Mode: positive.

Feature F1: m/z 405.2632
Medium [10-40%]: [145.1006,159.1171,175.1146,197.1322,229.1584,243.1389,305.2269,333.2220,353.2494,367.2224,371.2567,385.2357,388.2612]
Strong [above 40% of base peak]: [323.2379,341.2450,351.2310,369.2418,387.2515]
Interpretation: Ion C24H37O5+, likely [M+H]+ of C24H36O5; structure open. Retention time: 2.8 min.

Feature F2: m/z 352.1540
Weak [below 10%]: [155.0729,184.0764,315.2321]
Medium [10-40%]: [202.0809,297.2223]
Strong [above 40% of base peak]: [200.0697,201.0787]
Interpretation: Ion formula probably C21H22NO4+. Retention time: 2.7 min.
Annotated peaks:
  201.0787: C12H11NO2+•
  200.0697: C12H10NO2+
  184.0764: C12H10NO+

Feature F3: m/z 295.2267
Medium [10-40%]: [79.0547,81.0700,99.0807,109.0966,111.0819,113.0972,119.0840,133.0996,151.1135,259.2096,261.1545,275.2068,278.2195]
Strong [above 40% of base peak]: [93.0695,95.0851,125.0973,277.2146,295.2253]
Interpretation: The ion is C18H31O3+. Retention time: 3.0 min.

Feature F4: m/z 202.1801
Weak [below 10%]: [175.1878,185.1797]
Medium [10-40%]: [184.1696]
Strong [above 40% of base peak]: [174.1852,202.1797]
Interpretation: Ion C11H24NO2+, likely [M+H]+ of C11H23NO2; structure open. This scan alone may not settle the call. Retention time: 3.1 min.
Chance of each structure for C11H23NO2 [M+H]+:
  11-aminoundecanoicacid, NCCCCCCCCCCC(=O)O 27%
  something else 73%
Annotated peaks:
  202.1797: C11H24NO2+ precursor
  184.1696: C11H22NO+
  174.1852: C10H24NO+

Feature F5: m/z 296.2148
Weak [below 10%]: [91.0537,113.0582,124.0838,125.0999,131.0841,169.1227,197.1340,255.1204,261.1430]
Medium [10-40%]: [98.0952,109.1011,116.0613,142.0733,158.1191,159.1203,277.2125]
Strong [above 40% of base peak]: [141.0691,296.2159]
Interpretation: By mass alone: 109.1011 C8H13+, 91.0537 C7H7+. Often a marker: 91.0537 (benzyl or tropylium); isomers are possible. Retention time: 2.8 min.

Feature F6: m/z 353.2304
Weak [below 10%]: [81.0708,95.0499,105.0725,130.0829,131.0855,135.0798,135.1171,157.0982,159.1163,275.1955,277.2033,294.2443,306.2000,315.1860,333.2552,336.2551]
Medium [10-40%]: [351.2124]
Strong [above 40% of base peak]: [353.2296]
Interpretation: By mass alone: 159.1163 C12H15+, 135.1171 C10H15+, 135.0798 C9H11O+, 131.0855 C10H11+. Retention time: 3.0 min.

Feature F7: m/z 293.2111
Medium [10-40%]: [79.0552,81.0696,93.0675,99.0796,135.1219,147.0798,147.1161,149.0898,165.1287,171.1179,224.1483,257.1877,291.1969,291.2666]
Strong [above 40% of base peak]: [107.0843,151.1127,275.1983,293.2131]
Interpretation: By mass alone: 147.1161 C11H15+, 81.0696 C6H9+. Retention time: 3.1 min.

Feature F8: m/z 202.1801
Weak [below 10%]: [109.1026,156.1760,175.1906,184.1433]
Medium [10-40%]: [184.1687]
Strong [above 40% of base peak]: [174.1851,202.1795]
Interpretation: Ion C11H24NO2+, likely [M+H]+ of C11H23NO2; structure open. This scan alone may not settle the call. Retention time: 3.0 min.
Annotated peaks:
  202.1795: C11H24NO2+ precursor
  184.1687: C11H22NO+
  174.1851: C10H24NO+

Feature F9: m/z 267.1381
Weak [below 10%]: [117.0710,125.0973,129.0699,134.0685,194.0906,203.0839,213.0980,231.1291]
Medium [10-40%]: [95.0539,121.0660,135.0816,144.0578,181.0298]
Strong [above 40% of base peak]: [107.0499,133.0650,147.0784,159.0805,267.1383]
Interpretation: The ion is C18H19O2+. This scan alone may not settle the call. Retention time: 2.7 min.
Chance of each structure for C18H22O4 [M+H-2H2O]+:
  Enterodiol, OCC(Cc1cccc(O)c1)C(CO)Cc1cccc(O)c1 23%
  something else 77%
Annotated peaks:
  267.1383: C18H19O2+ precursor
  159.0805: C11H11O+
  133.0650: C9H9O+
  129.0699: C10H9+
  107.0499: C7H7O+

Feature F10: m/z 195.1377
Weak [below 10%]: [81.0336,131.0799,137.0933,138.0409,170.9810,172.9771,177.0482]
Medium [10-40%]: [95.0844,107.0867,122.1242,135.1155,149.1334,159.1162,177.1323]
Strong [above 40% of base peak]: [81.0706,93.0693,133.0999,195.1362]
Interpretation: The ion is C12H19O2+. Retention time: 3.0 min.

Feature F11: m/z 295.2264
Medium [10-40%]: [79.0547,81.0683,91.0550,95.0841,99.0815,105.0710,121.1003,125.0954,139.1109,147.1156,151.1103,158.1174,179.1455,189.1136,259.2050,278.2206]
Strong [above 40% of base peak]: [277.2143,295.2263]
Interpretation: The ion is C18H31O3+. Retention time: 3.0 min.

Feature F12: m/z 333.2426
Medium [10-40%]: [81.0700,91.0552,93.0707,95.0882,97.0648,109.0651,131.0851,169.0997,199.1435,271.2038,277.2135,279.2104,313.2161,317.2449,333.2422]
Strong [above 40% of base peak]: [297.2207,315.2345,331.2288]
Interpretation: The ion is C21H33O3+. Retention time: 2.9 min.

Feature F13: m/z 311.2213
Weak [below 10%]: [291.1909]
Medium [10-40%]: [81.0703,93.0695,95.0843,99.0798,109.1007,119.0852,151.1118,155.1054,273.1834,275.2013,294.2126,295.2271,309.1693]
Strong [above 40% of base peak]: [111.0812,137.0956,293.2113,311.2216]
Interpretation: Ion C18H31O4+, likely [M+H]+ of C18H30O4; structure open. Retention time: 3.1 min.
Annotated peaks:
  311.2216: C18H31O4+ precursor
  293.2113: C18H29O3+
  155.1054: C9H15O2+
  151.1118: C10H15O+
  137.0956: C9H13O+
  119.0852: C9H11+
  111.0812: C7H11O+
  109.1007: C8H13+
  99.0798: C6H11O+
  93.0695: C7H9+
  81.0703: C6H9+

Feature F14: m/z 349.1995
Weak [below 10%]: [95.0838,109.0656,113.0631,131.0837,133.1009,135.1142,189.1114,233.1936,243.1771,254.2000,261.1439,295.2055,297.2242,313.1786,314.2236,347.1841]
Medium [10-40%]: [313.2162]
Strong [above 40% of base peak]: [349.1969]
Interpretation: Mass differences fit 2 H2O to 313.1786. By mass alone: 133.1009 C10H13+. Retention time: 3.0 min.

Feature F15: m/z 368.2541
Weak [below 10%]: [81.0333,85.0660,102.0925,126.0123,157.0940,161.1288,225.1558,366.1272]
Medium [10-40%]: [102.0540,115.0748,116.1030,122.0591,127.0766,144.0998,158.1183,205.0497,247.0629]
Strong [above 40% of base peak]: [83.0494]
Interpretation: Ion C19H34N3O4+, likely [M+H]+ of C19H33N3O4; structure open. Retention time: 2.8 min.
Annotated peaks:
  161.1288: C7H17N2O2+
  122.0591: C7H8NO+
  115.0748: C6H11O2+
  102.0540: C4H8NO2+
  83.0494: C5H7O+
  81.0333: C5H5O+

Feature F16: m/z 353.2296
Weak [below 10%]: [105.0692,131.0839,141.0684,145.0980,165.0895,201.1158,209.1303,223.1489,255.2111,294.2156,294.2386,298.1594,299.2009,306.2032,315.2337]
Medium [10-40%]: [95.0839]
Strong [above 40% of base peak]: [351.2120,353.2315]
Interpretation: By mass alone: 105.0692 C8H9+. Retention time: 3.0 min.

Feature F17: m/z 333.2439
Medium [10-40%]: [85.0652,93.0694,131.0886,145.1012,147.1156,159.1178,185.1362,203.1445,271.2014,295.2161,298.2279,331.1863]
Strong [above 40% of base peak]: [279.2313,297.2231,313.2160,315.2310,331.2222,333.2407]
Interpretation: Mass differences fit 2 H2O to 297.2231. By mass alone: 145.1012 C11H13+, 93.0694 C7H9+. Retention time: 3.0 min.

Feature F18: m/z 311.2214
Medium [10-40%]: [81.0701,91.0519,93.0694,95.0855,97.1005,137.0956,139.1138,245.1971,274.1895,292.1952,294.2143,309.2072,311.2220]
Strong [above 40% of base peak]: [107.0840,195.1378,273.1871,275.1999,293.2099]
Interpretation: The ion is C18H31O4+. Retention time: 3.1 min.

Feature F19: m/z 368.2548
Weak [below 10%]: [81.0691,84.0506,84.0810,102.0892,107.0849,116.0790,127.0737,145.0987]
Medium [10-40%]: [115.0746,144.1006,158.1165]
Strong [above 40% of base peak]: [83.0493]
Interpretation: Ion C19H34N3O4+, likely [M+H]+ of C19H33N3O4; structure open. This scan alone may not settle the call. Retention time: 2.8 min.
Annotated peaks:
  158.1165: C8H16NO2+
  115.0746: C6H11O2+
  107.0849: C8H11+
  84.0810: C5H10N+
  83.0493: C5H7O+
  81.0691: C6H9+

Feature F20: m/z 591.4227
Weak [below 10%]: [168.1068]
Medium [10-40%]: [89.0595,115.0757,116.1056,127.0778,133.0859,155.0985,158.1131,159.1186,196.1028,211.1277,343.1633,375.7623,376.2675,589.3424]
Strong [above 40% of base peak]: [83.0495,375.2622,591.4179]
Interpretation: By mass alone: 133.0859 C6H13O3+, 115.0757 C6H11O2+, 89.0595 C4H9O2+, 83.0495 C5H7O+. Often a marker: 133.0859 (polyethylene glycol unit), 89.0595 (polyethylene glycol unit); isomers are possible. Retention time: 2.8 min.

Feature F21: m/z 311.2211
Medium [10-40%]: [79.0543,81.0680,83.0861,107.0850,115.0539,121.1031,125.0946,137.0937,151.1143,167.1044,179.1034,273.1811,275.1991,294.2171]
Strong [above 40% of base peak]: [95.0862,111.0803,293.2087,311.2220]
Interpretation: The ion is C18H31O4+. Retention time: 3.1 min.

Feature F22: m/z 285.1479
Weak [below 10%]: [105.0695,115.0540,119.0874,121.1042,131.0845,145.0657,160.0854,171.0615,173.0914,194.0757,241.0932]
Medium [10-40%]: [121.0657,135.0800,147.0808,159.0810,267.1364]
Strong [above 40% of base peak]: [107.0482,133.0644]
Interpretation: [M+H-H2O]+ of C18H22O4; best candidate, uncertain: Enterodiol, OCC(Cc1cccc(O)c1)C(CO)Cc1cccc(O)c1. Retention time: 2.7 min.
Chance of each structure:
  Enterodiol, OCC(Cc1cccc(O)c1)C(CO)Cc1cccc(O)c1 as [M+H-H2O]+ 63%
  Oc1cccc(CC2COCC2Cc2cccc(O)c2)c1 as [M+H]+ 21%
  something else 16%
Annotated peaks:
  159.0810: C11H11O+
  147.0808: C10H11O+
  135.0800: C9H11O+
  133.0644: C9H9O+
  131.0845: C10H11+
  115.0540: C9H7+
  107.0482: C7H7O+
  105.0695: C8H9+

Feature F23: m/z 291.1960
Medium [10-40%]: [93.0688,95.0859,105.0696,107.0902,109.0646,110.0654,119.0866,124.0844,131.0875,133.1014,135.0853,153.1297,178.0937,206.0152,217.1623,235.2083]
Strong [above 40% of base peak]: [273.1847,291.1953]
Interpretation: Ion formula probably C18H27O3+. This scan alone may not settle the call. Some main peaks are unassigned, so the spectrum may be mixed. Retention time: 3.0 min.

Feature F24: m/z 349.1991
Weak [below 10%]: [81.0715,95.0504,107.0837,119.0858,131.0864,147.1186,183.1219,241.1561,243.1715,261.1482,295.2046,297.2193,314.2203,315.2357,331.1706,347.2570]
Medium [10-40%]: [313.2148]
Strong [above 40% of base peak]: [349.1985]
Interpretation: By mass alone: 119.0858 C9H11+. Retention time: 3.0 min.

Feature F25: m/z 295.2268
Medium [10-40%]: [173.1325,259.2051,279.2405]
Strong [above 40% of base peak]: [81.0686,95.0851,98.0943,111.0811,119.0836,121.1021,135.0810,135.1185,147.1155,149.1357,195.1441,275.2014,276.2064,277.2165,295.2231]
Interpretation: The ion is C18H31O3+. Retention time: 3.0 min.

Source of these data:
Source: Homo sapiens
MS platform: maXis
Sample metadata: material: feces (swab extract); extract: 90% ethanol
Data set: AMG 500 09202016
